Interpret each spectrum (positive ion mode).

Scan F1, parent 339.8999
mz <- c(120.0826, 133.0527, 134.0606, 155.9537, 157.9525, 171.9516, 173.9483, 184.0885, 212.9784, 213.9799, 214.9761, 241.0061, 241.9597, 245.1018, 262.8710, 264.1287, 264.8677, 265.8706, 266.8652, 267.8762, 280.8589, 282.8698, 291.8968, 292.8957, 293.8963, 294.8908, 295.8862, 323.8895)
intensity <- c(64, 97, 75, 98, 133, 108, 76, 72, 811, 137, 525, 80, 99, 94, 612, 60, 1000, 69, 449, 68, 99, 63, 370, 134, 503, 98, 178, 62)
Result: Precursor loses CH4S to 291.8968, C2H5NO2 to 264.8677. Formula: undetermined. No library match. tR 71 s.

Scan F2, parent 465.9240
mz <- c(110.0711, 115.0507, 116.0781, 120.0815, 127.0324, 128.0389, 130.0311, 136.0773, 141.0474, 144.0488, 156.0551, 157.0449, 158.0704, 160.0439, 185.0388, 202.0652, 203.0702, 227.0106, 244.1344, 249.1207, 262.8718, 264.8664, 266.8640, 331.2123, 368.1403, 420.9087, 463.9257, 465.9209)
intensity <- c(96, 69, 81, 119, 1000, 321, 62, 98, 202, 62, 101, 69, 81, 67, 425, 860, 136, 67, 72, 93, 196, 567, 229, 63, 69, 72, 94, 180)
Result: By mass alone: 115.0507 C4H7N2O2+, 110.0711 C5H8N3+. Formula: undetermined. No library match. tR 71 s.

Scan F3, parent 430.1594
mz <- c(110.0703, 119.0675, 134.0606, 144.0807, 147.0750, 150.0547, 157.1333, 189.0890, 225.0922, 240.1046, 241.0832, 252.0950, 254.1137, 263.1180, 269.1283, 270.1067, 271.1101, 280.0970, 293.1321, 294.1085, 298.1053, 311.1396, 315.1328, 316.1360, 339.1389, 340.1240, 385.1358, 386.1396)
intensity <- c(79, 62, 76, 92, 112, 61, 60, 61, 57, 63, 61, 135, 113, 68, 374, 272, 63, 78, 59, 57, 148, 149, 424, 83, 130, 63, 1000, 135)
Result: Likely formula C21H23N3O7 ([M+H]+, ion C21H24N3O7+). tR 73 s.

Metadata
Study organism: Coral
Acquired on: Q Exactive
Study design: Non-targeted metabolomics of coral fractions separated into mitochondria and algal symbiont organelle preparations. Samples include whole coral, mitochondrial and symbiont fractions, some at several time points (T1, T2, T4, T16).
Title: Coral Organelles
